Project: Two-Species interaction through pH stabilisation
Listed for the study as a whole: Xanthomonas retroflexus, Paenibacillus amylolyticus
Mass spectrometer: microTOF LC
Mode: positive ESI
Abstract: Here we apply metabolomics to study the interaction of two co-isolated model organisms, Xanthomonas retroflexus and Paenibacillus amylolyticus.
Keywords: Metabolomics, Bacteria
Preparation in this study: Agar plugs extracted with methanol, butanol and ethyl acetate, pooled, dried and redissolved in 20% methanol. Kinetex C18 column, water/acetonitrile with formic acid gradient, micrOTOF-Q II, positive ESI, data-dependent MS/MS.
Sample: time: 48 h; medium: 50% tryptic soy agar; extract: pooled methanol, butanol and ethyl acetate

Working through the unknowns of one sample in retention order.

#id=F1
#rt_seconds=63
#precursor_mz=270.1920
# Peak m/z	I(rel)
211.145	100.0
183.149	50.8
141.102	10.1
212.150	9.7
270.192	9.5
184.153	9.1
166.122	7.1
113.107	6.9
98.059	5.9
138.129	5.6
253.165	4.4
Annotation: Tentatively cyclo(L-Leu-Arg), CC(C)CC1NC(=O)C(CCCNC(=N)N)NC1=O or a related isomer (C12H23N5O2, [M+H]+). Likely class: Carboxylic acids and derivatives. Confidence 0.51.
Peak assignments: 113.107: C6H13N2+; 138.129: C9H16N+; 141.102: C7H13N2O+; 166.122: C10H16NO+; 183.149: C10H19N2O+; 211.145: C11H19N2O2+; 253.165: C12H21N4O2+; 270.192: precursor
Possible structures for C12H23N5O2 [M+H]+ (probability): cyclo(L-Leu-Arg), CC(C)CC1NC(=O)C(CCCNC(=N)N)NC1=O: 0.19; CCC(C)C1NC(=O)C(CCCNC(=N)N)NC1=O (in silico): 0.08; not listed: 0.73

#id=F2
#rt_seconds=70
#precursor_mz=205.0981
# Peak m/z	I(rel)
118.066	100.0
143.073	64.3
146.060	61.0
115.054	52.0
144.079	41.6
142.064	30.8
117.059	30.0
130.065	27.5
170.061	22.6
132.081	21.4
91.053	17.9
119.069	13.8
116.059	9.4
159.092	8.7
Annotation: C11H13N2O2+; most likely C11H12N2O2 as [M+H]+. No structure assigned. Likely class: Indoles and derivatives. Confidence 0.86.
Peak assignments: 91.053: C7H7+; 115.054: C9H7+; 118.066: C8H8N+; 130.065: C9H8N+; 132.081: C9H10N+; 142.064: C10H8N+; 146.060: C9H8NO+; 159.092: C10H11N2+; 170.061: C11H8NO+
Possible structures for C11H12N2O2 [M+H]+ (probability): Tryptophan, NC(Cc1c[nH]c2ccccc12)C(=O)O: 0.16; not listed: 0.84

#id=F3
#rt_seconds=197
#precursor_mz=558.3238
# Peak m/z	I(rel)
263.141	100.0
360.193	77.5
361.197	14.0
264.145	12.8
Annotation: [M+H]+ of C29H43N5O6; probably CC(C)C(N)C(=O)NC(C(=O)N1CCCC1C(=O)N1CCCC1C(=O)NC(Cc1ccccc1)C(=O)O)C(C)C or a near isomer. Likely class: Polypeptides. Confidence 0.78.
Peak assignments: 263.141: C14H19N2O3+
Possible structures for C29H43N5O6 [M+H]+ (probability): CC(C)C(N)C(=O)NC(C(=O)N1CCCC1C(=O)N1CCCC1C(=O)NC(Cc1ccccc1)C(=O)O)C(C)C: 0.78; not listed: 0.22

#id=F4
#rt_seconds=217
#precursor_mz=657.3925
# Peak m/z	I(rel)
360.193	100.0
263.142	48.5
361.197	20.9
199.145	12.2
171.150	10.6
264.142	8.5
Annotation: [M+H]+ of C34H52N6O7; probably CC(C)C(N)C(=O)NC(C(=O)NC(C(=O)N1CCCC1C(=O)N1CCCC1C(=O)NC(Cc1ccccc1)C(=O)O)C(C)C)C(C)C or a near isomer. Likely class: Polypeptides. Confidence 0.72.
Peak assignments: 171.150: C9H19N2O+; 199.145: C10H19N2O2+; 264.142: C18H18NO+
Possible structures for C34H52N6O7 [M+H]+ (probability): CC(C)C(N)C(=O)NC(C(=O)NC(C(=O)N1CCCC1C(=O)N1CCCC1C(=O)NC(Cc1ccccc1)C(=O)O)C(C)C)C(C)C: 0.72; not listed: 0.28

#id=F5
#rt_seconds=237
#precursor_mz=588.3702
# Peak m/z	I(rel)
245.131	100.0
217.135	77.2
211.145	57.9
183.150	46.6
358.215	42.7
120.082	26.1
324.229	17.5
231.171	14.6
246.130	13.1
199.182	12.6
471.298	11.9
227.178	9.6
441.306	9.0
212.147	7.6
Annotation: C31H50N5O6+; most likely C31H49N5O6 as [M+H]+. No structure assigned. This scan alone may not settle the call. Confidence 0.71.
Peak assignments: 120.082: C8H10N+; 183.150: C10H19N2O+; 199.182: C11H23N2O+; 211.145: C11H19N2O2+; 217.135: C13H17N2O+; 231.171: C11H23N2O3+; 246.130: C18H16N+; 358.215: C20H28N3O3+; 471.298: C26H39N4O4+

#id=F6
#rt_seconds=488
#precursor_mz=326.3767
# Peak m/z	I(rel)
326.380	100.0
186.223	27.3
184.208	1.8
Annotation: [M]+ of C22H48N; probably Didecyl-dimethylammonium, CCCCCCCCCC[N+](C)(C)CCCCCCCCCC or a near isomer. Likely class: Organonitrogen compounds. This scan alone may not settle the call. Confidence 0.86.
Peak assignments: 184.208: C12H26N+; 186.223: C12H28N+; 326.380: precursor
Possible structures for C22H48N [M]+ (probability): Didecyl-dimethylammonium, CCCCCCCCCC[N+](C)(C)CCCCCCCCCC: 0.86; not listed: 0.14

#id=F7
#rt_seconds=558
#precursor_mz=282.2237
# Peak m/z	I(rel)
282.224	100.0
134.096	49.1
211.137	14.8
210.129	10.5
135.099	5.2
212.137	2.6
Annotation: [M+H]+ of C20H27N; best candidate, uncertain: N-phenyl-4-(2,4,4-trimethylpentan-2-yl)aniline, CC(C)(C)CC(C)(C)c1ccc(Nc2ccccc2)cc1. Likely class: Benzene and substituted derivatives. Confidence 0.57.
Peak assignments: 134.096: C9H12N+; 210.129: C15H16N+; 282.224: precursor
Possible structures for C20H27N [M+H]+ (probability): N-phenyl-4-(2,4,4-trimethylpentan-2-yl)aniline, CC(C)(C)CC(C)(C)c1ccc(Nc2ccccc2)cc1: 0.57; DBDPA, CC(C)(C)c1ccc(Nc2ccc(C(C)(C)C)cc2)cc1: 0.10; 4-(2-methylheptan-2-yl)-N-phenylaniline, CCCCCC(C)(C)c1ccc(Nc2ccccc2)cc1: 0.06; not listed: 0.27

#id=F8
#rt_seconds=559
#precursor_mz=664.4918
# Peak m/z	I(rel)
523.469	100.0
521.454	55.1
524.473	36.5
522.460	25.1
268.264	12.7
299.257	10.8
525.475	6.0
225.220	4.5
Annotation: C35H71NO8P+; most likely C35H70NO8P as [M+H]+. No structure assigned. Likely class: Glycerophospholipids. This scan alone may not settle the call. Confidence 0.79.
Peak assignments: 268.264: C17H34NO+; 299.257: C18H35O3+
